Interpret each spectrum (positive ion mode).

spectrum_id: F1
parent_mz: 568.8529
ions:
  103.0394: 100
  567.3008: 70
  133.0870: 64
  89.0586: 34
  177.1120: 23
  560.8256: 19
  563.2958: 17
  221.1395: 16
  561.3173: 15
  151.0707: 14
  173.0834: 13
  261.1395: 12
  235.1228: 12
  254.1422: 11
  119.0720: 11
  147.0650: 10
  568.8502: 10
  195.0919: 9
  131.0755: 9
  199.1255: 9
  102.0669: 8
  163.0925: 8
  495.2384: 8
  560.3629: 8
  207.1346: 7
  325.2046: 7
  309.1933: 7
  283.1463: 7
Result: Small ions: 103.0394 C4H7O3+, 89.0586 C4H9O2+. Possible markers: 89.0586 (polyethylene glycol unit). Formula: undetermined. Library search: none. It comes off at 3.5 min.

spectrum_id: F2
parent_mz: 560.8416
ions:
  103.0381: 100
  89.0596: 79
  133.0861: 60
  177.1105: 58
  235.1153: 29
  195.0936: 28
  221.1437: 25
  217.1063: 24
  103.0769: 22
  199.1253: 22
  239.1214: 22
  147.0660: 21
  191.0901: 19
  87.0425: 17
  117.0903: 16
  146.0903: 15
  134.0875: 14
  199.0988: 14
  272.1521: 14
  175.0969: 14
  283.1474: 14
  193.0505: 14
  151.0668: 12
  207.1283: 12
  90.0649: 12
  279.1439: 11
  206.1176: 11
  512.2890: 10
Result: Small ions: 133.0861 C6H13O3+, 103.0381 C4H7O3+, 89.0596 C4H9O2+. Possible markers: 133.0861 (polyethylene glycol unit), 89.0596 (polyethylene glycol unit). Formula: undetermined. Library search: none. It comes off at 3.5 min.

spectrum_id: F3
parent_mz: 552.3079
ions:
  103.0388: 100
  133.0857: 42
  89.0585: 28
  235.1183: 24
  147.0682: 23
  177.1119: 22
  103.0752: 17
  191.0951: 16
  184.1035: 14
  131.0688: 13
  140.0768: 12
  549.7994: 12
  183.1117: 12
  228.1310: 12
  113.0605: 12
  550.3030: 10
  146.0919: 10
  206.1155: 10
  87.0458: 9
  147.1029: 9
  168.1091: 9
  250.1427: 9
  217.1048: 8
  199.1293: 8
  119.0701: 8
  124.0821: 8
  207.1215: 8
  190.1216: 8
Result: Small ions: 146.0919 C5H12N3O2+, 119.0701 C5H11O3+, 103.0388 C4H7O3+, 89.0585 C4H9O2+. Possible markers: 89.0585 (polyethylene glycol unit). Formula: undetermined. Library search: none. It comes off at 3.6 min.

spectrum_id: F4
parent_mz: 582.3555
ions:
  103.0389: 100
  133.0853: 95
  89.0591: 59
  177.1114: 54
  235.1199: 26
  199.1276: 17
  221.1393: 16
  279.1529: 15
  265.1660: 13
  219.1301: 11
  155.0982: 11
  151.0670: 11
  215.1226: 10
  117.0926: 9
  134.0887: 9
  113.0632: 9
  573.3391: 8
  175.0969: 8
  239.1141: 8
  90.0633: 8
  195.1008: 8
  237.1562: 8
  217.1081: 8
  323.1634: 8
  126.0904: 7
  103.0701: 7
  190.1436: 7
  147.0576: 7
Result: Small ions: 103.0389 C4H7O3+, 89.0591 C4H9O2+. Possible markers: 89.0591 (polyethylene glycol unit). Formula: undetermined. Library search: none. It comes off at 3.6 min.

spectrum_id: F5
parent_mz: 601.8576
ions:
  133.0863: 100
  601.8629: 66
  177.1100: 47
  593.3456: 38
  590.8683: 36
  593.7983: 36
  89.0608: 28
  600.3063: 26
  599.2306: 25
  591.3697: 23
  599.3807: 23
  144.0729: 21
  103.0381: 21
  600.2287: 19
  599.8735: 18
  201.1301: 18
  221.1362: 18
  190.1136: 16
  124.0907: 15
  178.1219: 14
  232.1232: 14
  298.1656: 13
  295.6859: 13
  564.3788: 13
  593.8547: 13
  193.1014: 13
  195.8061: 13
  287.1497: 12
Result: Small ions: 133.0863 C6H13O3+, 103.0381 C4H7O3+. Possible markers: 133.0863 (polyethylene glycol unit). Formula: undetermined. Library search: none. It comes off at 3.6 min.

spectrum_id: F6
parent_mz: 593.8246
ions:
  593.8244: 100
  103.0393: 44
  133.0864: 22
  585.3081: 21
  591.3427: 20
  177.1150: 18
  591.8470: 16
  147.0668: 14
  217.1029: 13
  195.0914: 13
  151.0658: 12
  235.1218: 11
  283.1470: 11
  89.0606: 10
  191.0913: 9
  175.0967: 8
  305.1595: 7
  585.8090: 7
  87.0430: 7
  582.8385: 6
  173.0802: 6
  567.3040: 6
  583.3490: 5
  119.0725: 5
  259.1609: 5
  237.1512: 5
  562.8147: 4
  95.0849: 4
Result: Small ions: 133.0864 C6H13O3+, 103.0393 C4H7O3+, 95.0849 C7H11+, 87.0430 C4H7O2+. Possible markers: 133.0864 (polyethylene glycol unit). Formula: undetermined. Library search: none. It comes off at 3.6 min.

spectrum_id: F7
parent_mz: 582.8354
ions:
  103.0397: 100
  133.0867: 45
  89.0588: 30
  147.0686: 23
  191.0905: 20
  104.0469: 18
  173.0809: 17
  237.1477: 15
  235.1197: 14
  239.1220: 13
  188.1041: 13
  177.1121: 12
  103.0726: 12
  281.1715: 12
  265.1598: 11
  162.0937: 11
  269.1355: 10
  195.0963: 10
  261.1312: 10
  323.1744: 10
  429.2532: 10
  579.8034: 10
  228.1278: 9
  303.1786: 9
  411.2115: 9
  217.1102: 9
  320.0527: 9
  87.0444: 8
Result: Small ions: 103.0397 C4H7O3+, 89.0588 C4H9O2+, 87.0444 C4H7O2+. Possible markers: 89.0588 (polyethylene glycol unit). Formula: undetermined. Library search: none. It comes off at 3.6 min.

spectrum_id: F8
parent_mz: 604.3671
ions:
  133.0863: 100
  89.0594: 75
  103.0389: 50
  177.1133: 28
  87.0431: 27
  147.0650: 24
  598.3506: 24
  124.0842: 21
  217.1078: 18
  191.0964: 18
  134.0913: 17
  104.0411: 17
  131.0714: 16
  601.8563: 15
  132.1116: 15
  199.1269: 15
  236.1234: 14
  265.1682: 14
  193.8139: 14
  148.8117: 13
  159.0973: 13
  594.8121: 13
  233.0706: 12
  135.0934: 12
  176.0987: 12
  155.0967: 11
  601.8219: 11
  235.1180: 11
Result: Ion formula probably C30H54NO11+. A better scan would help confirm this. Estimated probability 0.85. It comes off at 3.6 min.
Peak formulas, by exact mass: m/z 265.1682 C15H23NO3+•; m/z 235.1180 C10H19O6+; m/z 217.1078 C10H17O5+; m/z 147.0650 C6H11O4+; m/z 133.0863 C6H13O3+; m/z 103.0389 C4H7O3+; m/z 89.0594 C4H9O2+; m/z 87.0431 C4H7O2+

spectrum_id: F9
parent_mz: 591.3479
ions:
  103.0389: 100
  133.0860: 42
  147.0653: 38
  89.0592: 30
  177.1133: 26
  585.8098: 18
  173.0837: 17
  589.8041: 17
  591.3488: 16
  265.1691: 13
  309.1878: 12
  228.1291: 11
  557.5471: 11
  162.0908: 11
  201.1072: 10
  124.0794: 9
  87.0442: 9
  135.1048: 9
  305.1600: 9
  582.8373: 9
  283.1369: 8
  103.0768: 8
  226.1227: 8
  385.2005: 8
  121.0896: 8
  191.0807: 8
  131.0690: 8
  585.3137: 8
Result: Small ions: 133.0860 C6H13O3+, 103.0389 C4H7O3+, 89.0592 C4H9O2+, 87.0442 C4H7O2+. Possible markers: 133.0860 (polyethylene glycol unit), 89.0592 (polyethylene glycol unit). Formula: undetermined. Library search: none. It comes off at 3.6 min.

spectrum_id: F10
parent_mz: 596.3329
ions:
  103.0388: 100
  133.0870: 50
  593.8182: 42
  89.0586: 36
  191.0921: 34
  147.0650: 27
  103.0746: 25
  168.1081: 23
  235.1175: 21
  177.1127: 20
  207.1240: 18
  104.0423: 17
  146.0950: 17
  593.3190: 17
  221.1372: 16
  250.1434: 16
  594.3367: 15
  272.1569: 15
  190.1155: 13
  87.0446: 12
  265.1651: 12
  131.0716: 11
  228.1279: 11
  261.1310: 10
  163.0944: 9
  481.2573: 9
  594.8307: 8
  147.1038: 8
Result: Small ions: 103.0388 C4H7O3+, 89.0586 C4H9O2+, 87.0446 C4H7O2+. Possible markers: 89.0586 (polyethylene glycol unit). Formula: undetermined. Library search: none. It comes off at 3.6 min.

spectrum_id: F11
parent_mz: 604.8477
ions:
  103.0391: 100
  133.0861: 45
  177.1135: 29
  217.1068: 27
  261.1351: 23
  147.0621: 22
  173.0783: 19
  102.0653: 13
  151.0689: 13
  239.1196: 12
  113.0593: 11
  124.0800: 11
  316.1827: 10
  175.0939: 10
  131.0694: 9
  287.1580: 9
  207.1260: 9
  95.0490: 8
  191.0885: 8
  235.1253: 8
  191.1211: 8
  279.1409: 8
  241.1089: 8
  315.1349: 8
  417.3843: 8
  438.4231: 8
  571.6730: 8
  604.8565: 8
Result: Small ions: 133.0861 C6H13O3+, 103.0391 C4H7O3+, 102.0653 C3H8N3O+. Possible markers: 133.0861 (polyethylene glycol unit). Formula: undetermined. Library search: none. It comes off at 3.6 min.

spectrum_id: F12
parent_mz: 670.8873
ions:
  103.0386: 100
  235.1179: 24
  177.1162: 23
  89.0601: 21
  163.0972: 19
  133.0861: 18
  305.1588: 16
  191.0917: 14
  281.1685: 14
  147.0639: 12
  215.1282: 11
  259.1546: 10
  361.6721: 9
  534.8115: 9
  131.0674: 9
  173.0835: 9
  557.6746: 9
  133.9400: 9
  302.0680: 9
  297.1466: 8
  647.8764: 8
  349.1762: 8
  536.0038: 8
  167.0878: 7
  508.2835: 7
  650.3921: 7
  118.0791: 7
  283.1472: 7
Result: Small ions: 133.0861 C6H13O3+, 103.0386 C4H7O3+, 89.0601 C4H9O2+. Possible markers: 133.0861 (polyethylene glycol unit), 89.0601 (polyethylene glycol unit). Formula: undetermined. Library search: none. It comes off at 3.7 min.

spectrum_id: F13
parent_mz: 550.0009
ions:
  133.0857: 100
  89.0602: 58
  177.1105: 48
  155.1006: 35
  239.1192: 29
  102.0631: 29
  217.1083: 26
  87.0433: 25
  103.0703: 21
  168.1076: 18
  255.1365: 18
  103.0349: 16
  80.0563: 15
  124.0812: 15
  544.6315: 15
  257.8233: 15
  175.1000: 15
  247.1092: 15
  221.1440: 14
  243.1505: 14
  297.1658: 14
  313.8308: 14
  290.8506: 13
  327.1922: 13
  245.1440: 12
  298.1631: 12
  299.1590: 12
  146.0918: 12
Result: Small ions: 146.0918 C5H12N3O2+, 89.0602 C4H9O2+, 87.0433 C4H7O2+. Possible markers: 89.0602 (polyethylene glycol unit). Formula: undetermined. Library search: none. It comes off at 3.9 min.

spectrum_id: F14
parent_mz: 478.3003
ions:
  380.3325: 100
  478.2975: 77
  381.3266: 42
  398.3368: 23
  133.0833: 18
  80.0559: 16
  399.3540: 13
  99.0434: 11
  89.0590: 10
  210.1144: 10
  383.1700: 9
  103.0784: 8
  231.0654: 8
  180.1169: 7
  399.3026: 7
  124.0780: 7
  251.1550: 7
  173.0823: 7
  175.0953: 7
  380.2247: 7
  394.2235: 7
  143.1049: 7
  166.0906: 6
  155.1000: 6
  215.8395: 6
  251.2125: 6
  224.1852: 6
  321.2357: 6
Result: Ion formula probably C27H44NO4S+. A better scan would help confirm this. Estimated probability 0.79. It comes off at 3.9 min.
Peak formulas, by exact mass: m/z 478.2975 C27H44NO4S+ (precursor); m/z 380.3325 C27H42N+ loss of H2O4S; m/z 380.2247 C21H34NO3S+ loss of C6H10O; m/z 231.0654 C13H11O4+; m/z 210.1144 C8H20NO3S+; m/z 175.0953 C8H15O4+; m/z 99.0434 C5H7O2+

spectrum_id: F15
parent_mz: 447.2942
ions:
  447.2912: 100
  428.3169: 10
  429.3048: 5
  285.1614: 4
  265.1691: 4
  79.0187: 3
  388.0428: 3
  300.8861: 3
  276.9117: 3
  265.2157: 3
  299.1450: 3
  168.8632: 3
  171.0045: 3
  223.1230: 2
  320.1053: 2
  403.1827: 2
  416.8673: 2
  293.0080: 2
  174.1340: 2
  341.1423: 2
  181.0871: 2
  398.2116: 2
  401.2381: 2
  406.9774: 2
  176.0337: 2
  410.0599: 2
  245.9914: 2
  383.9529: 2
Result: Ion formula probably C21H44NaO8+. Another ion of the same compound would help confirm this. It comes off at 4.0 min.

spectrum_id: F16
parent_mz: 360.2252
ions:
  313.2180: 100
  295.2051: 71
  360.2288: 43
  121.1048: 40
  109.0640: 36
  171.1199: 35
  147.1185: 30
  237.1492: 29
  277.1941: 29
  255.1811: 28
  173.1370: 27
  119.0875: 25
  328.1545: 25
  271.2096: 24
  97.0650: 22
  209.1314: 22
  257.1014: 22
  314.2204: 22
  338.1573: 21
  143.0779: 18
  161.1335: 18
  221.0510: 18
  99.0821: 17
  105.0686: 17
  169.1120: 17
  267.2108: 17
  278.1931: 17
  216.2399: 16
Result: Small ions: 97.0650 C6H9O+. Formula: undetermined. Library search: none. It comes off at 4.2 min.

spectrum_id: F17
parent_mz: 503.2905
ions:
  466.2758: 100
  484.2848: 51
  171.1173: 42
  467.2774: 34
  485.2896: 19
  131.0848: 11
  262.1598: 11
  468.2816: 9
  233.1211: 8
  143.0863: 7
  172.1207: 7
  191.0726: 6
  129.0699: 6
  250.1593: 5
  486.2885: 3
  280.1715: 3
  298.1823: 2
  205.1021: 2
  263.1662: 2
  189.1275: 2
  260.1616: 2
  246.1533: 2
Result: Small ions: 171.1173 C13H15+, 131.0848 C10H11+, 129.0699 C10H9+. Formula: undetermined. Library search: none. It comes off at 4.3 min.

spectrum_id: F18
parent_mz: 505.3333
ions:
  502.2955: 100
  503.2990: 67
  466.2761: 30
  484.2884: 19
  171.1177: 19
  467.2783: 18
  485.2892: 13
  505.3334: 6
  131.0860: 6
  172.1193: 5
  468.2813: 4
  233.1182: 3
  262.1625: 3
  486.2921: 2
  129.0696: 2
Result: Ion formula probably C24H50NaO9+. Another ion of the same compound would help confirm this. Some main peaks are unassigned, so the spectrum may be mixed. It comes off at 4.3 min.

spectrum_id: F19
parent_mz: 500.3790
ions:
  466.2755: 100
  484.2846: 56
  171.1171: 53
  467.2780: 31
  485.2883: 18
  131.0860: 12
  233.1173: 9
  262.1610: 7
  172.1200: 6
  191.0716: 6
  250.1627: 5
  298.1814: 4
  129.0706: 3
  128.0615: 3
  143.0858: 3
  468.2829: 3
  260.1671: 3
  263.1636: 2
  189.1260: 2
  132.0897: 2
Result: Ion formula probably C24H54NO9+. Some main peaks are unassigned, so the spectrum may be mixed. It comes off at 4.3 min.

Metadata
Organism: Homo sapiens
Mass spectrometer: maXis impact HD
Method: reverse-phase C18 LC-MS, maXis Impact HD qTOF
Extract: 90% ethanol-water
Material: stool (fecal swab)
Title: American Gut Phase 1 - Metabolomics
MassIVE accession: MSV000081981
